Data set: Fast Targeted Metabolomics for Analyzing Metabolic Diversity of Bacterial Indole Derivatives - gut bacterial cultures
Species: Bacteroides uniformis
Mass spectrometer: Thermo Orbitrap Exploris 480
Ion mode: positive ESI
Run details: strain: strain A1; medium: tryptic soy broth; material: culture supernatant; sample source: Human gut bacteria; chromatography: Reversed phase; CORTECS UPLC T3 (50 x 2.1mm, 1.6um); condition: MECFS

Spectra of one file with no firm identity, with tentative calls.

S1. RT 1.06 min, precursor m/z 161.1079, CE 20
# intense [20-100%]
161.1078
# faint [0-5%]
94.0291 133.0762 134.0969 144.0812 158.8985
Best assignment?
Likely formula C10H12N2 ([M+H]+, ion C10H13N2+). Estimated probability 0.85.
Peak formulas, by exact mass: 161.1078 C10H13N2+ precursor; 144.0812 C10H10N+; 134.0969 C9H12N+; 133.0762 C8H9N2+

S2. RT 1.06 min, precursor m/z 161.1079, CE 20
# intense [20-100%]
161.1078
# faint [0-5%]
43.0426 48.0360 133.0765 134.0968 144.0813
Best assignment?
Likely formula C10H12N2 ([M+H]+, ion C10H13N2+). Estimated probability 0.86.
Peak formulas, by exact mass: 161.1078 C10H13N2+ precursor; 144.0813 C10H10N+; 134.0968 C9H12N+; 133.0765 C8H9N2+
Ranked candidates for C10H12N2 [M+H]+: Anatabine, C1=CCC(c2cccnc2)NC1 (21%); Tryptamine, NCCc1c[nH]c2ccccc12 (16%); NC1c2cnccc2CC12CC2 (9%); 4,12-diazatricyclo[7.2.1.02,7]dodeca-2(7),3,5-triene, c1cc2c(cn1)C1CCC(C2)N1 (5%); 2-(5H-cyclopenta[b]pyridin-7-yl)ethanamine, NCCC1=CCc2cccnc21 (3%); not listed (46%)

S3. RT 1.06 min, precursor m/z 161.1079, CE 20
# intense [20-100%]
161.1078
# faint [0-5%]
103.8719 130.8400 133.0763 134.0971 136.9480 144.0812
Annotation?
Likely formula C10H12N2 ([M+H]+, ion C10H13N2+). Estimated probability 0.81.
Peak formulas, by exact mass: 161.1078 C10H13N2+ precursor; 144.0812 C10H10N+; 134.0971 C9H12N+; 133.0763 C8H9N2+
Ranked candidates for C10H12N2 [M+H]+: Anatabine, C1=CCC(c2cccnc2)NC1 (17%); Tryptamine, NCCc1c[nH]c2ccccc12 (15%); NC1c2cnccc2CC12CC2 (10%); 2,3,3a,4,5,6-hexahydropyrrolo[2,3-e]indole, c1cc2c([nH]1)CCC1CCN=C21 (8%); 6,12-diazatricyclo[7.2.1.02,7]dodeca-2(7),3,5-triene, c1cnc2c(c1)C1CCC(C2)N1 (4%); not listed (46%)
